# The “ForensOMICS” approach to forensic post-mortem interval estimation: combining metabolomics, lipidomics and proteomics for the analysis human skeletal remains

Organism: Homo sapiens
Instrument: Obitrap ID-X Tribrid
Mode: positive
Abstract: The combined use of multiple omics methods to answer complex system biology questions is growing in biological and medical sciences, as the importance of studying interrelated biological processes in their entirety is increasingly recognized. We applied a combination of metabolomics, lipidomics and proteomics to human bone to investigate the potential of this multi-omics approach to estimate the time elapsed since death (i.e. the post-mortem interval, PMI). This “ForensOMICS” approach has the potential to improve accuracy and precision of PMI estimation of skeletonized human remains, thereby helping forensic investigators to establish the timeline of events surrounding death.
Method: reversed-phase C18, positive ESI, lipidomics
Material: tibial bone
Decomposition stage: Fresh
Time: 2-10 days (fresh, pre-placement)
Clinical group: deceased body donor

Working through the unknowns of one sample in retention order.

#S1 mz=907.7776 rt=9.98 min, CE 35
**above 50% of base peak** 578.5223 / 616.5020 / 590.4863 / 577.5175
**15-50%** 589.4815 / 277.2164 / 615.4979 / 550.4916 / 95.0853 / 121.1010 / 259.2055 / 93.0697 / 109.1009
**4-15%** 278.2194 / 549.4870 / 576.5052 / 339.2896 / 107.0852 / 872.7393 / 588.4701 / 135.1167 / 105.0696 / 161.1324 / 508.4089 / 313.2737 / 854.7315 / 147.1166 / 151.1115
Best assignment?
Ion formula C55H104NO8+; adduct and structure open. Likely class: Glycerolipids. What was isolated is the M+1 isotope of that ion.

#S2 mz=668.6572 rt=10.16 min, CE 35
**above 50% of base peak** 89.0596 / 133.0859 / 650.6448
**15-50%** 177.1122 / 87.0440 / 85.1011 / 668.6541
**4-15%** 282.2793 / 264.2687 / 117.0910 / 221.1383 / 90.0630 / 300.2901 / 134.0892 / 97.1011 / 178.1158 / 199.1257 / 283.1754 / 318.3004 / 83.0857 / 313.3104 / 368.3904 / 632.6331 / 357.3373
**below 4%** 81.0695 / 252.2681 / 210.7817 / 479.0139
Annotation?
A weak lead: Cer 42:0;O3, C42H85NO4, [M+H]+.
Annotated peaks: 83.0857 C6H11+; 85.1011 C6H13+; 87.0440 C4H7O2+; 97.1011 C7H13+; 117.0910 C6H13O2+; 264.2687 C18H34N+; 282.2793 C18H36NO+; 300.2901 C18H38NO2+; 313.3104 C20H41O2+; 318.3004 C18H40NO3+; 357.3373 C22H45O3+; 632.6331 C42H82NO2+ loss of 2 H2O; 650.6448 C42H84NO3+ loss of H2O; 668.6541 C42H86NO4+ (precursor)

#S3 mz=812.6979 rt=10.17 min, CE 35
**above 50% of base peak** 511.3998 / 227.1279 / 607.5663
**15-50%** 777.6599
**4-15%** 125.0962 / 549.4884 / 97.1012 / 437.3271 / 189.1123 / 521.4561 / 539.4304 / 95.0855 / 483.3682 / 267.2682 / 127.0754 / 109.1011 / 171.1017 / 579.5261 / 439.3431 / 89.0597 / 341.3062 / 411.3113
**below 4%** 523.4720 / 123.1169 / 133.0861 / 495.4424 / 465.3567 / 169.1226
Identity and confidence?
Best ion formula, uncertain: C48H94NO8+.
Annotated peaks: 95.0855 C7H11+; 97.1012 C7H13+; 109.1011 C8H13+; 125.0962 C8H13O+; 127.0754 C7H11O2+; 171.1017 C9H15O3+; 189.1123 C9H17O4+; 227.1279 C12H19O4+; 267.2682 C18H35O+; 341.3062 C21H41O3+; 411.3113 C24H43O5+; 437.3271 C26H45O5+; 439.3431 C26H47O5+; 483.3682 C28H51O6+; 511.3998 C30H55O6+; 521.4561 C33H61O4+; 539.4304 C32H59O6+; 549.4884 C35H65O4+; 607.5663 C39H75O4+; 777.6599 C48H89O7+ loss of H2O + NH3

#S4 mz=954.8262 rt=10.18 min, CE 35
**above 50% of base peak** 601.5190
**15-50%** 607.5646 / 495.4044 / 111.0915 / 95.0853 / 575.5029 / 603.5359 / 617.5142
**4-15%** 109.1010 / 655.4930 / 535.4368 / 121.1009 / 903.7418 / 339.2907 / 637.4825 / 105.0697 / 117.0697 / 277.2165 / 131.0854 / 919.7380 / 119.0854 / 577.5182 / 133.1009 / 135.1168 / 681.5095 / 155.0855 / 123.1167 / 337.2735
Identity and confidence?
Low-mass fragments fit 155.0855 C12H11+, 135.1168 C10H15+, 131.0854 C10H11+, 123.1167 C9H15+, 119.0854 C9H11+, 117.0697 C9H9+, 111.0915 C6H11N2+, 109.1010 C8H13+, 105.0697 C8H9+, 95.0853 C7H11+. Formula: undetermined. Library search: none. The spectrum may be mixed.

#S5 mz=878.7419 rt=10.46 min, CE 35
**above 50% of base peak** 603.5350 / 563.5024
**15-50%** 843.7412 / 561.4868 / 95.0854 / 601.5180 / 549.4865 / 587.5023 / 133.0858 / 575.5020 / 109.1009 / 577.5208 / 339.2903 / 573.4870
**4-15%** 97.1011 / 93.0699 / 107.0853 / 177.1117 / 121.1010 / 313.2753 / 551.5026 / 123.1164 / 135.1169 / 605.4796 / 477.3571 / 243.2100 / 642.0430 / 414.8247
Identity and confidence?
Low-mass fragments fit 135.1169 C10H15+, 123.1164 C9H15+, 109.1009 C8H13+, 107.0853 C8H11+, 97.1011 C7H13+, 95.0854 C7H11+, 93.0699 C7H9+. Formula: undetermined. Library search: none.

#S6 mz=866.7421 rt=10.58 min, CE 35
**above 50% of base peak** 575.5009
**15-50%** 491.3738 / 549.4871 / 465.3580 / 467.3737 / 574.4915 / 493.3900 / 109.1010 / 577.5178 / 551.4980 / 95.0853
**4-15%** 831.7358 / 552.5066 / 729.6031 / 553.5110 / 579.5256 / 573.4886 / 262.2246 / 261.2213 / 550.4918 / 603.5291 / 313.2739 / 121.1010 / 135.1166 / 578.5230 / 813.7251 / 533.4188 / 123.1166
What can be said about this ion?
Low-mass fragments fit 135.1166 C10H15+, 123.1166 C9H15+, 109.1010 C8H13+, 95.0853 C7H11+. Formula: undetermined. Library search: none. The spectrum may be mixed.

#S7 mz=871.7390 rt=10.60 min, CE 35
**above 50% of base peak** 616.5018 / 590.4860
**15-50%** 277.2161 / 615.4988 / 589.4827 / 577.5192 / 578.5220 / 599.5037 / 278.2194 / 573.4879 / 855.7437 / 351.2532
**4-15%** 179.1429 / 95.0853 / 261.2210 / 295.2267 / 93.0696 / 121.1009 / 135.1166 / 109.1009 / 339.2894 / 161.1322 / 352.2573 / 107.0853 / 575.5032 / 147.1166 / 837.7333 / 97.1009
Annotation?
Best ion formula, uncertain: C55H99O7+. Likely class: Glycerolipids.
Annotated peaks: 93.0696 C7H9+; 95.0853 C7H11+; 97.1009 C7H13+; 107.0853 C8H11+; 109.1009 C8H13+; 135.1166 C10H15+; 147.1166 C11H15+; 161.1322 C12H17+; 179.1429 C12H19O+; 261.2210 C18H29O+; 277.2161 C18H29O2+; 295.2267 C18H31O3+; 339.2894 C21H39O3+; 351.2532 C21H35O4+; 573.4879 C37H65O4+; 575.5032 C37H67O4+; 577.5192 C37H69O4+; 589.4827 C37H65O5+; 599.5037 C39H67O4+; 615.4988 C39H67O5+

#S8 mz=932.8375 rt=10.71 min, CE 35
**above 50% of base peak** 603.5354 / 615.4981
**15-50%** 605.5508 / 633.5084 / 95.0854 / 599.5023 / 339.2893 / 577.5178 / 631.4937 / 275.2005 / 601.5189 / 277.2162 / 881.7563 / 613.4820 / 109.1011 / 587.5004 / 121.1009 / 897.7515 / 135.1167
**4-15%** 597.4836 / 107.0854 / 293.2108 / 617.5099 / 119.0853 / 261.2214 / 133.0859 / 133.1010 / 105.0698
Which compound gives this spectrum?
Low-mass fragments fit 135.1167 C10H15+, 119.0853 C9H11+, 109.1011 C8H13+, 107.0854 C8H11+, 105.0698 C8H9+, 95.0854 C7H11+. Formula: undetermined. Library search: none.

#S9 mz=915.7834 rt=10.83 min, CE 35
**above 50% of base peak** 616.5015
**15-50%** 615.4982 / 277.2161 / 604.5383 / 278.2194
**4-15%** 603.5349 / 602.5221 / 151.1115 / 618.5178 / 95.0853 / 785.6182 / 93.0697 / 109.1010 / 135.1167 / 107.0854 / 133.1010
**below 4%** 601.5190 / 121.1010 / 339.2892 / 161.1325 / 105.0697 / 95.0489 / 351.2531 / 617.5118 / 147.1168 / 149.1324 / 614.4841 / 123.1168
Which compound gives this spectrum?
Ion formula C57H104NO7+; adduct and structure open. What was isolated is the M+1 isotope of that ion.

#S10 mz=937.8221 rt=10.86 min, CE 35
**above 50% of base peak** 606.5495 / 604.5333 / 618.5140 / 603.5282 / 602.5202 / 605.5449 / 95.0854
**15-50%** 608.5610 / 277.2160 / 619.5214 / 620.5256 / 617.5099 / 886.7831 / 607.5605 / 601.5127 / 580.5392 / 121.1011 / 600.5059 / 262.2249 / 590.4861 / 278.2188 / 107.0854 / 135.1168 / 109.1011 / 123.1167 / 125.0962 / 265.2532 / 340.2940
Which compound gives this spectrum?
Best ion formula, uncertain: C57H110NO8+. What was isolated is the M+1 isotope of that ion.

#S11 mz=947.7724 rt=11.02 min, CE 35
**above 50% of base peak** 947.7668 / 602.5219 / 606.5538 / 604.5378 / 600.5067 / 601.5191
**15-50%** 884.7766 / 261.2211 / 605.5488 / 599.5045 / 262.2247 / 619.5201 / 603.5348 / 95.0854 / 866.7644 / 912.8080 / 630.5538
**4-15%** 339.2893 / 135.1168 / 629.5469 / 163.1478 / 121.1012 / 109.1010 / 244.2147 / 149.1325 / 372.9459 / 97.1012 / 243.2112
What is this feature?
Best ion formula, uncertain: C59H104NaO7+. The spectrum may be mixed.
Annotated peaks: 95.0854 C7H11+; 97.1012 C7H13+; 109.1010 C8H13+; 135.1168 C10H15+; 149.1325 C11H17+; 163.1478 C12H19+; 243.2112 C18H27+; 261.2211 C18H29O+; 339.2893 C21H39O3+; 599.5045 C39H67O4+; 947.7668 C59H104NaO7+ (precursor)

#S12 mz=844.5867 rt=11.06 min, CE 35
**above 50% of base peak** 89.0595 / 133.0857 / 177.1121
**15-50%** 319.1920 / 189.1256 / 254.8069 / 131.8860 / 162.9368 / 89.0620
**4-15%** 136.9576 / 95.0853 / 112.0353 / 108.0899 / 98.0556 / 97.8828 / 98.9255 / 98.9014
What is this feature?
Low-mass fragments fit 95.0853 C7H11+, 89.0595 C4H9O2+. Often a marker: 89.0595 (polyethylene glycol unit); isomers are possible. Formula: undetermined. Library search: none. The spectrum may be mixed.

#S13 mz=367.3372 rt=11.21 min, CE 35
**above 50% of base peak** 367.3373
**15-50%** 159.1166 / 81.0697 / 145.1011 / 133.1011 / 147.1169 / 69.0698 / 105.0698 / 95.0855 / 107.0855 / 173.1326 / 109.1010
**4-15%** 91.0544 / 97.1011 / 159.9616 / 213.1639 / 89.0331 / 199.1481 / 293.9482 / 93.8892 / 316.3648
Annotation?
[M+H-2H2O]+ of C27H46O2; probably 25-Hydroxycholesterol, CC(CCCC(C)(C)O)C1CCC2C3CC=C4CC(O)CCC4(C)C3CCC12C or a near isomer. Likely class: Steroids and steroid derivatives.
Annotated peaks: 69.0698 C5H9+; 81.0697 C6H9+; 91.0544 C7H7+; 95.0855 C7H11+; 97.1011 C7H13+; 105.0698 C8H9+; 107.0855 C8H11+; 109.1010 C8H13+; 145.1011 C11H13+; 147.1169 C11H15+; 159.1166 C12H15+; 173.1326 C13H17+ loss of C14H26; 199.1481 C15H19+ loss of C12H24; 213.1639 C16H21+ loss of C11H22; 367.3373 C27H43+ (precursor)
Chance of each structure for C27H46O2 [M+H-2H2O]+: 0.19 7alpha-Hydroxycholesterol, CC(C)CCCC(C)C1CCC2C3C(O)C=C4CC(O)CCC4(C)C3CCC12C; 0.13 25-Hydroxycholesterol, CC(CCCC(C)(C)O)C1CCC2C3CC=C4CC(O)CCC4(C)C3CCC12C; 0.10 cholest-5-ene-3beta,24-diol, CC(C)C(O)CCC(C)C1CCC2C3CC=C4CC(O)CCC4(C)C3CCC12C; 0.07 20S-Hydroxycholesterol, CC(C)CCCC(C)(O)C1CCC2C3CC=C4CC(O)CCC4(C)C3CCC21C; 0.07 CC(C)CCCC(C)C1CC(O)C2C3CC=C4CC(O)CCC4(C)C3CCC12C; 0.44 not listed

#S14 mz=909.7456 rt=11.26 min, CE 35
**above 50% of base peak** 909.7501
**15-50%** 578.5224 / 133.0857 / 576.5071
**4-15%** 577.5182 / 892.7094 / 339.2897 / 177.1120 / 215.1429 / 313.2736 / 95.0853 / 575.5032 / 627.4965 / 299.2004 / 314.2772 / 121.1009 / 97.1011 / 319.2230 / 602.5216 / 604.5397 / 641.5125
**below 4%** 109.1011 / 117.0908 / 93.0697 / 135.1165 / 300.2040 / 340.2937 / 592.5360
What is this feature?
Low-mass fragments fit 135.1165 C10H15+, 109.1011 C8H13+, 97.1011 C7H13+, 95.0853 C7H11+, 93.0697 C7H9+. Formula: undetermined. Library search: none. The spectrum may be mixed.

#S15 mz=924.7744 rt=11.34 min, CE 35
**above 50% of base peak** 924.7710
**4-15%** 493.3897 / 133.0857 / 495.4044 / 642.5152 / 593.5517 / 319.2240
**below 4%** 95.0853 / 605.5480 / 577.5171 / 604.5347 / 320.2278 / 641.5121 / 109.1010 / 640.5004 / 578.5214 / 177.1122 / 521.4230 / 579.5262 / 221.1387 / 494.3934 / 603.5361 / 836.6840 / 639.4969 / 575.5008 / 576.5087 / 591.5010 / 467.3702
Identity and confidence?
Best ion formula, uncertain: C57H104NaO7+. The spectrum may be mixed.
